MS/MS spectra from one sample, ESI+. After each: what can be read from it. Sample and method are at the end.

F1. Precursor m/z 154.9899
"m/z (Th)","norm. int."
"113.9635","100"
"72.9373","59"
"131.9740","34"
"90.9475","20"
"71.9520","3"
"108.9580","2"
Reads as inorganic or metal-containing ion. (p = 0.80). Eluted at 347 s.

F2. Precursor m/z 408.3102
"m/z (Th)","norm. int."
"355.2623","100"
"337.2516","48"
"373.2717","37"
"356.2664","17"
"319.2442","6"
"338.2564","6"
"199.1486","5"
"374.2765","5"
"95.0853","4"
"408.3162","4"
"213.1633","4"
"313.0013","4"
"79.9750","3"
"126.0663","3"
Likely 7alpha-hydroxy-3-oxo-5beta-cholan-24-oate, CC(CCC(=O)O)C1CCC2C3C(O)CC4CC(=O)CCC4(C)C3CCC12C or a close isomer (C24H38O4, [M+NH4]+). Class: Steroids and steroid derivatives. (p = 0.84). Eluted at 348 s.
Chance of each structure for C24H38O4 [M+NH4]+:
12alpha-hydroxy-3-oxo-5beta-cholan-24-oate, CC(CCC(=O)O)C1CCC2C3CCC4CC(=O)CCC4(C)C3CC(O)C12C, p=0.28
7alpha-hydroxy-3-oxo-5beta-cholan-24-oate, CC(CCC(=O)O)C1CCC2C3C(O)CC4CC(=O)CCC4(C)C3CCC12C, p=0.21
CC(CCC(=O)O)C1CCC2C3CC(=O)C4CC(O)CCC4(C)C3CCC12C, p=0.03
something else, p=0.48

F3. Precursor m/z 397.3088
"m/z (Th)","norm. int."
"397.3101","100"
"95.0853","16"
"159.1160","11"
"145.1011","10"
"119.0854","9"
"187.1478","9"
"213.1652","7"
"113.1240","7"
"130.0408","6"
Peaks explained: 159.1160 C12H15+, 95.0853 C7H11+. Tentative composition C27H41O2+. (p = 0.72). Eluted at 350 s.
Chance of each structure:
20S,23,24-trihydroxycholecalciferol, C=C1CCC(O)CC1=CC=C1CCCC2(C)C1CCC2C(C)(O)CC(O)C(O)C(C)C as [M+H-2H2O]+, p=0.10
C=C1CCC(O)CC1=CC=C1CCCC2(C)C1CCC2C(C)CC#CC(C)(C)O as [M+H]+, p=0.05
CC(=O)C12C3CCCCC3C1CC1C3CCC4CC(=O)CCC4(C)C3CCC12C as [M+H]+, p=0.04
C=C1CCC(O)CC1=CC=C1CCCC2(C)C1CCC2C(C)CC(O)C(O)C(C)(C)O as [M+H-2H2O]+, p=0.04
something else, p=0.77

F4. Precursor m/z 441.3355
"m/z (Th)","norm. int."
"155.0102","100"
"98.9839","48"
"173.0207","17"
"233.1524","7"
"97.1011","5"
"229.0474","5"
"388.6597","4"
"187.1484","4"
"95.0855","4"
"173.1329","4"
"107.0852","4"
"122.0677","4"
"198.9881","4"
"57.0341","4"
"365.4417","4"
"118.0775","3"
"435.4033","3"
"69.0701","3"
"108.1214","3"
Composition C29H45O3+; not identified further. This scan alone may not settle the call. Some main peaks are unassigned, so the spectrum may be mixed. Eluted at 351 s.

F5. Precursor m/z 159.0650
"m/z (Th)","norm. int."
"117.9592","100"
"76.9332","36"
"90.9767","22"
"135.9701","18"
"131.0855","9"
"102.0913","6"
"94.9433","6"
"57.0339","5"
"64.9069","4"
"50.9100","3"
Reads as inorganic or metal-containing ion. (p = 0.80). Eluted at 352 s.

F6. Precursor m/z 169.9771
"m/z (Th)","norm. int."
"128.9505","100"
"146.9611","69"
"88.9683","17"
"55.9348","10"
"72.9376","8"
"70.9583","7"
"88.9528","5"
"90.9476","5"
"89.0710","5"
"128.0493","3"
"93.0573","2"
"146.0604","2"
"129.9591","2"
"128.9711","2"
Reads as inorganic or metal-containing ion. (p = 0.80). Eluted at 352 s.

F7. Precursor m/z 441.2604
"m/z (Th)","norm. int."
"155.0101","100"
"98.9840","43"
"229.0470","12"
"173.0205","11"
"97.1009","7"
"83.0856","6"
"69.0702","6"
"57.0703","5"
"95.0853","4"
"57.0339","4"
Fragment formulas: 229.0470 C6H14O7P+, 155.0101 C3H8O5P+, 98.9840 H4O4P+. Tentatively the lipid LPG O-14:1 (C20H41O8P, [M+H]+). (p = 0.64). Eluted at 353 s.

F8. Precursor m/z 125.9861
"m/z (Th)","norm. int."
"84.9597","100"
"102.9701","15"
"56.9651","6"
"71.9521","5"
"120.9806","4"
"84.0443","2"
Probably not a sample metabolite as such: calcium adduct ion, CaC3H4NO2+. (p = 0.65). Eluted at 354 s.

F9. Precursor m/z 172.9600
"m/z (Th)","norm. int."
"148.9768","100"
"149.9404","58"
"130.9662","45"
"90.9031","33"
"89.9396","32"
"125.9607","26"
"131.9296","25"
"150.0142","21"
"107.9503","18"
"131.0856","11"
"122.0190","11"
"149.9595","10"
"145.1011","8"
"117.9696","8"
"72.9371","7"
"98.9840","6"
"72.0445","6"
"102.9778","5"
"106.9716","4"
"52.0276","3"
Reads as inorganic or metal-containing ion. (p = 0.80). Eluted at 357 s.

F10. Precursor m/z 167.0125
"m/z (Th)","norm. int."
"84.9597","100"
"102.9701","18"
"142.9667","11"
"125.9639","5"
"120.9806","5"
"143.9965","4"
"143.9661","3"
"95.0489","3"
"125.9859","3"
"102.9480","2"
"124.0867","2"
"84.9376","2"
Reads as inorganic or metal-containing ion. (p = 0.80). Eluted at 361 s.

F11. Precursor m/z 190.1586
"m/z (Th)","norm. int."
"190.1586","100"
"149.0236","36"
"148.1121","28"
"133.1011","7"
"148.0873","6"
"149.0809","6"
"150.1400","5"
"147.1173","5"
Mass differences fit C3H6 to 148.1121. Tentative composition C13H20N+. Eluted at 362 s.

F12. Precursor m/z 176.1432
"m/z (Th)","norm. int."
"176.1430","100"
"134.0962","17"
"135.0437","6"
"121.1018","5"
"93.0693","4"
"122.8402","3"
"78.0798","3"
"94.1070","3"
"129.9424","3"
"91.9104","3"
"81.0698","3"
Mass differences fit C3H6 to 134.0962. Composition C12H18N+; not identified further. This scan alone may not settle the call. (p = 0.97). Eluted at 362 s.

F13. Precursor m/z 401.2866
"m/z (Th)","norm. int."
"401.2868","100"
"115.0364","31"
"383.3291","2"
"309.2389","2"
Fragments: 309.2389 C17H34NaO3+, 115.0364 C3H8NaO3+. Ion C20H42NaO6+, likely [M+Na]+ of C20H42O6; structure open. (p = 0.85). Eluted at 362 s.

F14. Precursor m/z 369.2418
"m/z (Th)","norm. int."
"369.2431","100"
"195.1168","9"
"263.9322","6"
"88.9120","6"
Tentative composition C24H33O3+. Eluted at 364 s.

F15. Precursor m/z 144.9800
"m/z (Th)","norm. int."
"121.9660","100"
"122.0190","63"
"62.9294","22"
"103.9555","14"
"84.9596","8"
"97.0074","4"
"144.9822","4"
Reads as inorganic or metal-containing ion. (p = 0.80). Eluted at 368 s.

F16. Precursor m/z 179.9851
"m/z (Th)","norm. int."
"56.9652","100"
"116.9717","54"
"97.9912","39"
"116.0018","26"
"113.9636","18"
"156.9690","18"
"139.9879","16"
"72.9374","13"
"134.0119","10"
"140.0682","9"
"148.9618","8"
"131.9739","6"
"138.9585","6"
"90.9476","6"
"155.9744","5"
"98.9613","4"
Reads as inorganic or metal-containing ion. (p = 0.80). Eluted at 368 s.

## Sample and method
Source: Rattus norvegicus
MS platform: Q Exactive
Study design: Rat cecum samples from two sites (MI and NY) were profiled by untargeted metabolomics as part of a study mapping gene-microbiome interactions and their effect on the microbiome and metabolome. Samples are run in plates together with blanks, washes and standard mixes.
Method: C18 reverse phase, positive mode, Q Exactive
Material: cecum
Extract: 50% MeOH
Setting: site NY
Project: CMI - SEED - Cecum Metabolomics
